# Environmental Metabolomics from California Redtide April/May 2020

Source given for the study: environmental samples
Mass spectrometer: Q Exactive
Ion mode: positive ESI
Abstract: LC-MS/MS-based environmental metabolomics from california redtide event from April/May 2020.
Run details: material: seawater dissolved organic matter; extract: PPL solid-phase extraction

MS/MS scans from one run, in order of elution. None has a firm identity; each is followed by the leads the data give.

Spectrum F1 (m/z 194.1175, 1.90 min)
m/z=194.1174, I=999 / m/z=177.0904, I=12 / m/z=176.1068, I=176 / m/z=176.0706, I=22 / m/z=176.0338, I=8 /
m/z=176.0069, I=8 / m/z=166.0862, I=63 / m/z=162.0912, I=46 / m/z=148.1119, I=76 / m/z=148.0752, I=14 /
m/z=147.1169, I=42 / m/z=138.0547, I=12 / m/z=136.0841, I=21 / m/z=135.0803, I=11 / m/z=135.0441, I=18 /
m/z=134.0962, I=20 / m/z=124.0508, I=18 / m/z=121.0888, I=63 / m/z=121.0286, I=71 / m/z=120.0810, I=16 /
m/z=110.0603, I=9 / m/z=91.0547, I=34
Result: Ion C11H16NO2+, likely [M+H]+ of C11H15NO2; structure open. Confidence 0.85.
Peaks: 91.0547: C7H7+; 110.0603: C6H8NO+; 120.0810: C8H10N+; 121.0286: C7H5O2+; 134.0962: C9H12N+; 135.0441: C8H7O2+; 138.0547: C7H8NO2+; 148.0752: C9H10NO+; 148.1119: C10H14N+; 162.0912: C10H12NO+; 166.0862: C9H12NO2+; 176.1068: C11H14NO+; 194.1174: C11H16NO2+ precursor

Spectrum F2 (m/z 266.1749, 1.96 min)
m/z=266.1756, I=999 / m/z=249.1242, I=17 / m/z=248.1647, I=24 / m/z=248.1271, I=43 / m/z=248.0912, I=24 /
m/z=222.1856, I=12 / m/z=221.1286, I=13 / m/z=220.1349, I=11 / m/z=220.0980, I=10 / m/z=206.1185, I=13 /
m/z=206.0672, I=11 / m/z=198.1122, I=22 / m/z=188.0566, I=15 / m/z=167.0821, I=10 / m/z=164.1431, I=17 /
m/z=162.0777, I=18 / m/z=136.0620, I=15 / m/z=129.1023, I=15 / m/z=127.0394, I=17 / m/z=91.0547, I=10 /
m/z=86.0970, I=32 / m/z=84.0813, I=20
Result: Ion C15H24NO3+, likely [M+H]+ of C15H23NO3; structure open. Confidence 0.96.
Peaks: 84.0813: C5H10N+; 86.0970: C5H12N+; 91.0547: C7H7+; 127.0394: C6H7O3+; 164.1431: C11H18N+; 198.1122: C10H16NO3+; 206.1185: C12H16NO2+; 222.1856: C14H24NO+; 248.1647: C15H22NO2+; 266.1756: C15H24NO3+ precursor
Possible structures for C15H23NO3 [M+H]+ (probability): Etilefrine pivalate, CCNCC(O)c1cccc(OC(=O)C(C)(C)C)c1: 24%; something else: 76%

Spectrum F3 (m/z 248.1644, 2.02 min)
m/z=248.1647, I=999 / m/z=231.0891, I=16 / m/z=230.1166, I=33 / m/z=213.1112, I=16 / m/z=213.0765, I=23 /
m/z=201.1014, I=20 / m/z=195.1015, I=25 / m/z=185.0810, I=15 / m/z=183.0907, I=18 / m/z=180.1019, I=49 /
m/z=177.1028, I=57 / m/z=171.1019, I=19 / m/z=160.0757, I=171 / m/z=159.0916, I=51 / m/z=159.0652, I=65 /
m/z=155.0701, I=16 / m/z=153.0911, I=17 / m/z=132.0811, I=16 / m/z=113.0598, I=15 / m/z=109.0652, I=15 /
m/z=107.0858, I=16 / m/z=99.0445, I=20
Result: Composition C15H22NO2+; not identified further.

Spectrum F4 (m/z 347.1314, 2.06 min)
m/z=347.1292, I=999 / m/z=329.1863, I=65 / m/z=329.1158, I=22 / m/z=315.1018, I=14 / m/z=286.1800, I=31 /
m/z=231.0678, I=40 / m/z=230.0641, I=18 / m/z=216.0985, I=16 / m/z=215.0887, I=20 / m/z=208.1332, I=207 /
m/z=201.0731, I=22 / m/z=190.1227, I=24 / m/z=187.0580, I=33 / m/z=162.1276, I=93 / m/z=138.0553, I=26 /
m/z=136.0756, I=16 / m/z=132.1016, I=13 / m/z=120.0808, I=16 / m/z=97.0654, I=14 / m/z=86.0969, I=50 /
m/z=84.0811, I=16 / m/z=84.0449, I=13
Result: Neutral losses: C6H10O4 to 201.0731. Small ions: 138.0553 C7H8NO2+, 136.0756 C8H10NO+, 120.0808 C8H10N+, 97.0654 C6H9O+, 86.0969 C5H12N+, 84.0811 C5H10N+, 84.0449 C4H6NO+. Possible markers: 86.0969 (leucine or isoleucine immonium).

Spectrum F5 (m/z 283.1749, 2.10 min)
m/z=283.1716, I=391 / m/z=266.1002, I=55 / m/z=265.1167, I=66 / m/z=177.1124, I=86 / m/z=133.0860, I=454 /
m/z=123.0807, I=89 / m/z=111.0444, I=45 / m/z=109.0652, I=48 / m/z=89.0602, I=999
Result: [M+H]+ of C12H26O7, probably Hexaethylene glycol, OCCOCCOCCOCCOCCOCCO. Likely class: Organooxygen compounds. Confidence 0.79.
Peaks: 89.0602: C4H9O2+; 109.0652: C7H9O+; 111.0444: C6H7O2+; 177.1124: C8H17O4+
Possible structures for C12H26O7 [M+H]+ (probability): Hexaethylene glycol, OCCOCCOCCOCCOCCOCCO: 79%; something else: 21%

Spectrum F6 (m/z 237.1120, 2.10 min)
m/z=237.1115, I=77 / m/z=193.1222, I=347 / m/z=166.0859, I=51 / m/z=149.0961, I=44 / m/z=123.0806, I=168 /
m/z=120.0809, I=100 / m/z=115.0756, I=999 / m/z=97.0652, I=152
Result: Neutral losses: CO2 to 193.1222. Small ions: 120.0809 C8H10N+, 115.0756 C6H11O2+, 97.0652 C6H9O+.

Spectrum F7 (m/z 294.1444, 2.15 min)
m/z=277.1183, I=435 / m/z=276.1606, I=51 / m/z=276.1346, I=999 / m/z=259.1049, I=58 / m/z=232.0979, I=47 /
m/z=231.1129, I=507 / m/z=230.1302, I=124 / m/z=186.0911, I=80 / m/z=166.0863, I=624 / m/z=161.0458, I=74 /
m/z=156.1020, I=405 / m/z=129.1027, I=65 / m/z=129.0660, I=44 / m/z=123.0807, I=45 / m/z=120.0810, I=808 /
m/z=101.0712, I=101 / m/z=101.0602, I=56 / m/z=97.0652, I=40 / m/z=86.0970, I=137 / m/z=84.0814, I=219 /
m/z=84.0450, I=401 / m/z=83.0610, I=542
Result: [M+H]+ of C14H19N3O4; a weak lead is Gln-Phe, NC(=O)CCC(N)C(=O)NC(Cc1ccccc1)C(=O)O or something close to it. Likely class: Carboxylic acids and derivatives. Confidence 0.67.
Peaks: 83.0610: C4H7N2+; 84.0450: C4H6NO+; 84.0814: C5H10N+; 86.0970: C5H12N+; 97.0652: C6H9O+; 101.0602: C5H9O2+; 101.0712: C4H9N2O+; 120.0810: C8H10N+; 129.0660: C5H9N2O2+; 129.1027: C6H13N2O+; 156.1020: C8H14NO2+; 166.0863: C9H12NO2+; 186.0911: C12H12NO+; 230.1302: C13H16N3O+; 231.1129: C13H15N2O2+; 232.0979: C13H14NO3+; 276.1346: C14H18N3O3+; 277.1183: C14H17N2O4+
Possible structures for C14H19N3O4 [M+H]+ (probability): Gln-Phe, NC(=O)CCC(N)C(=O)NC(Cc1ccccc1)C(=O)O: 67%; something else: 33%

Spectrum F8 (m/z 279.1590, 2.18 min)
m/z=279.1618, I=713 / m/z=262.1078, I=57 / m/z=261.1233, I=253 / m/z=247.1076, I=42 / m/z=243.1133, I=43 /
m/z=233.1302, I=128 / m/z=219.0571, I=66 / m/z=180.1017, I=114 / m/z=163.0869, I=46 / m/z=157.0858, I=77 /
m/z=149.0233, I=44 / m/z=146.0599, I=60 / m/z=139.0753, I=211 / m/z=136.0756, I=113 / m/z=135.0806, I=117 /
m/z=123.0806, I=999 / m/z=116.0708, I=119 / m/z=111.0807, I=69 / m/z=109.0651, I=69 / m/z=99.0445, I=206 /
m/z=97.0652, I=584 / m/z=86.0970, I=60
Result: Small ions: 116.0708 C5H10NO2+, 111.0807 C7H11O+, 109.0651 C7H9O+, 99.0445 C5H7O2+, 97.0652 C6H9O+, 86.0970 C5H12N+.

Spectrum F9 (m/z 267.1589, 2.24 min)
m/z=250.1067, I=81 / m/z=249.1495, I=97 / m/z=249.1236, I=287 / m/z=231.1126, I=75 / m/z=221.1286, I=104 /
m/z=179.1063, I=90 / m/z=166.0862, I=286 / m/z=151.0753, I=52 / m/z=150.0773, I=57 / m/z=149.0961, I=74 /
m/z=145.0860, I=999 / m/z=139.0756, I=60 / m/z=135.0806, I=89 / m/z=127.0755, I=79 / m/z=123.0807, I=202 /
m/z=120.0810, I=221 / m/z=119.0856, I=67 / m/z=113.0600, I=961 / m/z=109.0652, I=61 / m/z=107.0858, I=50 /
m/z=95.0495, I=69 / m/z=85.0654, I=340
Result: Formula candidates: C15H23O4+ (64% of fragment height). If C15H23O4+: peaks explained: 249.1495 C15H21O3+, 179.1063 C11H15O2+, 151.0753 C9H11O2+, 145.0860 C7H13O3+, 139.0756 C8H11O2+, 127.0755 C7H11O2+, 119.0856 C9H11+, 113.0600 C6H9O2+, 109.0652 C7H9O+, 107.0858 C8H11+, 95.0495 C6H7O+, 85.0654 C5H9O+.

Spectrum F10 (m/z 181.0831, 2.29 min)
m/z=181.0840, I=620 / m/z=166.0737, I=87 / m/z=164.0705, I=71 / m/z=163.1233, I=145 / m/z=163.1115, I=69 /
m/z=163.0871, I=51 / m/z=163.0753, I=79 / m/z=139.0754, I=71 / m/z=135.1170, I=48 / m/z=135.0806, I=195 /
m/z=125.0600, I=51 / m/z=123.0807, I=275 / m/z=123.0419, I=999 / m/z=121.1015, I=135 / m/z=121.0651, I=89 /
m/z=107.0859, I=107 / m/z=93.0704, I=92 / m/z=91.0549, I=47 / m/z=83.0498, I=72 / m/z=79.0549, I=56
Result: Best ion formula, uncertain: C8H14NaO3+. The call may need more than this one scan. Confidence 0.72.
Peaks: 79.0549: C6H7+; 83.0498: C5H7O+; 91.0549: C7H7+; 93.0704: C7H9+; 107.0859: C8H11+; 121.0651: C8H9O+; 123.0419: C5H8NaO2+; 125.0600: C7H9O2+; 139.0754: C8H11O2+; 181.0840: C8H14NaO3+ precursor

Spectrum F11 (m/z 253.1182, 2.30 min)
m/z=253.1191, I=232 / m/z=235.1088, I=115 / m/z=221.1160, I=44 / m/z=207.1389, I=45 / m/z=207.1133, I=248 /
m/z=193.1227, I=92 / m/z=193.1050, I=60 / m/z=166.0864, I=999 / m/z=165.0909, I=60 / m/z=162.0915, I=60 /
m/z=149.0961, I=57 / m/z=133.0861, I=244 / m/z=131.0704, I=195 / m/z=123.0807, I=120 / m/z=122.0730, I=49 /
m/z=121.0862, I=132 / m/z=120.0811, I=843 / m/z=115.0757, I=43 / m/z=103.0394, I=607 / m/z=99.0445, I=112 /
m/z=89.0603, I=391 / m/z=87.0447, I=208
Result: [M+H]+ of C12H16N2O4; a weak lead is Ser-phe, NC(CO)C(=O)NC(Cc1ccccc1)C(=O)O or something close to it. Likely class: Carboxylic acids and derivatives. Confidence 0.57.
Peaks: 87.0447: C4H7O2+; 89.0603: C4H9O2+; 99.0445: C5H7O2+; 103.0394: C4H7O3+; 115.0757: C6H11O2+; 120.0811: C8H10N+; 131.0704: C6H11O3+; 162.0915: C10H12NO+; 165.0909: C10H13O2+; 166.0864: C9H12NO2+; 207.1133: C11H15N2O2+; 235.1088: C12H15N2O3+; 253.1191: C12H17N2O4+ precursor

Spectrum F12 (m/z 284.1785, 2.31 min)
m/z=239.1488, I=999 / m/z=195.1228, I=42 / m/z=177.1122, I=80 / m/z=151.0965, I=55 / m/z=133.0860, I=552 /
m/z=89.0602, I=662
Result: [M+H]+ of C12H26O7; a weak lead is Hexaethylene glycol, OCCOCCOCCOCCOCCOCCO or something close to it. The selected precursor is its M+1 isotope peak. Confidence 0.70.

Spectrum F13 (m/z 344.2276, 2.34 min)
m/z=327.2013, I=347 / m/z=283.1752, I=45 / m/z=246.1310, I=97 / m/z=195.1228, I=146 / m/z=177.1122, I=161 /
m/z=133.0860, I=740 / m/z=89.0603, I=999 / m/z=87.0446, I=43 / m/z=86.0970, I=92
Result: [M+NH4]+ of C14H30O8, probably heptaethylene glycol, OCCOCCOCCOCCOCCOCCOCCO. Likely class: Organooxygen compounds. Confidence 0.83.
Peaks: 87.0446: C4H7O2+; 89.0603: C4H9O2+; 177.1122: C8H17O4+; 195.1228: C8H19O5+; 283.1752: C12H27O7+; 327.2013: C14H31O8+
Possible structures for C14H30O8 [M+NH4]+ (probability): heptaethylene glycol, OCCOCCOCCOCCOCCOCCOCCO: 83%; something else: 17%

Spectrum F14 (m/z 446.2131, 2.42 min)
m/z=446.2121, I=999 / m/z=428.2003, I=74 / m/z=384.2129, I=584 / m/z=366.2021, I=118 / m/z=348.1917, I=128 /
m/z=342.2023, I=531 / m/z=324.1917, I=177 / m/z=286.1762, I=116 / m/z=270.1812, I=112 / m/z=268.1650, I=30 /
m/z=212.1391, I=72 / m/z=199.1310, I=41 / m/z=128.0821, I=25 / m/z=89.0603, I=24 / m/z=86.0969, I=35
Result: Neutral losses: C6H8O6 to 270.1812. Small ions: 86.0969 C5H12N+.

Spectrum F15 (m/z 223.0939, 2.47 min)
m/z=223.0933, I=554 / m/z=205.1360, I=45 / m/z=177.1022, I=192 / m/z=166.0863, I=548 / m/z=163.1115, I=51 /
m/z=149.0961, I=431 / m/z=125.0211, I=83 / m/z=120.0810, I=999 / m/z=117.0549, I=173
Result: Small ions: 120.0810 C8H10N+, 117.0549 C5H9O3+. Possible markers: 120.0810 (phenylalanine immonium).

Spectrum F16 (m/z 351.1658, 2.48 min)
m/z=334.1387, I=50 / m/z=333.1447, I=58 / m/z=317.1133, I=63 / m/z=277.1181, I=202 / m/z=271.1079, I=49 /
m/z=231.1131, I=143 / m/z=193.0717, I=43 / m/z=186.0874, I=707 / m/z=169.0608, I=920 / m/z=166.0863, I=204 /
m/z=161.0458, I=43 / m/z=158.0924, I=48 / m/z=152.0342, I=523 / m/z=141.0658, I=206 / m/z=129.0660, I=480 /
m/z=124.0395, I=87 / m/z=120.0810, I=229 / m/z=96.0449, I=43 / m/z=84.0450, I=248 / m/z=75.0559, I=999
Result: [M+H]+ of C16H22N4O5; probably Gly-Gln-Phe, NCC(=O)NC(CCC(N)=O)C(=O)NC(Cc1ccccc1)C(=O)O or a near isomer. Likely class: Carboxylic acids and derivatives. Confidence 0.75.
Peaks: 75.0559: C2H7N2O+; 84.0450: C4H6NO+; 96.0449: C5H6NO+; 120.0810: C8H10N+; 124.0395: C6H6NO2+; 129.0660: C5H9N2O2+; 141.0658: C6H9N2O2+; 152.0342: C7H6NO3+; 158.0924: C6H12N3O2+; 166.0863: C9H12NO2+; 169.0608: C7H9N2O3+; 186.0874: C7H12N3O3+; 193.0717: C8H9N4O2+; 231.1131: C13H15N2O2+; 271.1079: C15H15N2O3+; 277.1181: C14H17N2O4+
Possible structures for C16H22N4O5 [M+H]+ (probability): Gly-Gln-Phe, NCC(=O)NC(CCC(N)=O)C(=O)NC(Cc1ccccc1)C(=O)O: 75%; something else: 25%

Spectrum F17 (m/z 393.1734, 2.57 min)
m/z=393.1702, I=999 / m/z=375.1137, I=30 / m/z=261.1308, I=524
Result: Formula candidates: C16H26N4NaO6+ (71% of fragment height).

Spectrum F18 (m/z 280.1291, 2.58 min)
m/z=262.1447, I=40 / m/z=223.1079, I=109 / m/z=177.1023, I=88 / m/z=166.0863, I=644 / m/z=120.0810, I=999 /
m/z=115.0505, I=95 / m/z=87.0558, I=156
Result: [M+H]+ of C13H17N3O4; probably Gly-Gly-Phe, NCC(=O)NCC(=O)NC(Cc1ccccc1)C(=O)O or a near isomer. Likely class: Carboxylic acids and derivatives. Confidence 0.74.
Peaks: 87.0558: C3H7N2O+; 115.0505: C4H7N2O2+; 120.0810: C8H10N+; 166.0863: C9H12NO2+; 177.1023: C10H13N2O+; 223.1079: C11H15N2O3+
Possible structures for C13H17N3O4 [M+H]+ (probability): Gly-Gly-Phe, NCC(=O)NCC(=O)NC(Cc1ccccc1)C(=O)O: 74%; something else: 26%

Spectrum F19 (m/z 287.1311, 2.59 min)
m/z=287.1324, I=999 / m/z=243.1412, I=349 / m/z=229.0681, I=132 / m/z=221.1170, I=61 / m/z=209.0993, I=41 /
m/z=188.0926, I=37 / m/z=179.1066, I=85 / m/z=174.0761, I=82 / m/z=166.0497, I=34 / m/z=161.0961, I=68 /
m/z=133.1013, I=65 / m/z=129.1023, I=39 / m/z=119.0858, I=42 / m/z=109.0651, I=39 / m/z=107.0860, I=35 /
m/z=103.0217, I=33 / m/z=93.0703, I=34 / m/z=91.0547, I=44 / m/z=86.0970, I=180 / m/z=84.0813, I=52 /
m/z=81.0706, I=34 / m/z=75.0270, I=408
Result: Neutral losses: CO2 to 243.1412. Small ions: 129.1023 C6H13N2O+, 119.0858 C9H11+, 109.0651 C7H9O+, 107.0860 C8H11+, 93.0703 C7H9+, 91.0547 C7H7+, 86.0970 C5H12N+, 84.0813 C5H10N+, 81.0706 C6H9+. Possible markers: 86.0970 (leucine or isoleucine immonium).

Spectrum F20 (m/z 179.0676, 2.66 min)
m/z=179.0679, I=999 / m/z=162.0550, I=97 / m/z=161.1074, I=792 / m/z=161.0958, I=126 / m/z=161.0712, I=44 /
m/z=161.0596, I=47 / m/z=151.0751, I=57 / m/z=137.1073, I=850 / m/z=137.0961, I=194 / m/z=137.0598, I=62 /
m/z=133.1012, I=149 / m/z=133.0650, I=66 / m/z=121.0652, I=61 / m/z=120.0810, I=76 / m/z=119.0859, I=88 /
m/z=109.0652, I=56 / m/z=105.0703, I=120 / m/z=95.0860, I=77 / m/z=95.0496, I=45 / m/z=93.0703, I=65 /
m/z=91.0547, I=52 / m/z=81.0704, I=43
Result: Best ion formula, uncertain: C8H12NaO3+. This scan alone may not settle the call. Much of the strong signal is not assigned to this ion.

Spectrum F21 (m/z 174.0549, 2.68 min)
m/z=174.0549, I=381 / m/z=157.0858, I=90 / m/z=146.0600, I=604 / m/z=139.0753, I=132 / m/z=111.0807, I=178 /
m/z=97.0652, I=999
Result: Ion C10H8NO2+, likely [M+H]+ of C10H7NO2; structure open. Much of the strong signal is not assigned to this ion.

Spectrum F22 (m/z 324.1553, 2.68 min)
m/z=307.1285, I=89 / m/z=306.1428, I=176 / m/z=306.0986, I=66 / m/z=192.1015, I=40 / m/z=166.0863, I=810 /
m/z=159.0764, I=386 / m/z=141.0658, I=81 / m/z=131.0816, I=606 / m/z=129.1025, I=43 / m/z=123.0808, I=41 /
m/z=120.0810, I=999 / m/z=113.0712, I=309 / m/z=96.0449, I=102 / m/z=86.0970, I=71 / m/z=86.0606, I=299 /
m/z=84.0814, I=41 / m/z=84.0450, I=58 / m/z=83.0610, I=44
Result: [M+H]+ of C15H21N3O5; probably Ala-Ser-Phe, CC(N)C(=O)NC(CO)C(=O)NC(Cc1ccccc1)C(=O)O or a near isomer. Likely class: Polypeptides. Confidence 0.74.
Peaks: 83.0610: C4H7N2+; 84.0450: C4H6NO+; 84.0814: C5H10N+; 86.0606: C4H8NO+; 86.0970: C5H12N+; 96.0449: C5H6NO+; 113.0712: C5H9N2O+; 120.0810: C8H10N+; 129.1025: C6H13N2O+; 131.0816: C5H11N2O2+; 141.0658: C6H9N2O2+; 159.0764: C6H11N2O3+; 166.0863: C9H12NO2+; 192.1015: C11H14NO2+
Possible structures for C15H21N3O5 [M+H]+ (probability): Ala-Ser-Phe, CC(N)C(=O)NC(CO)C(=O)NC(Cc1ccccc1)C(=O)O: 74%; something else: 26%
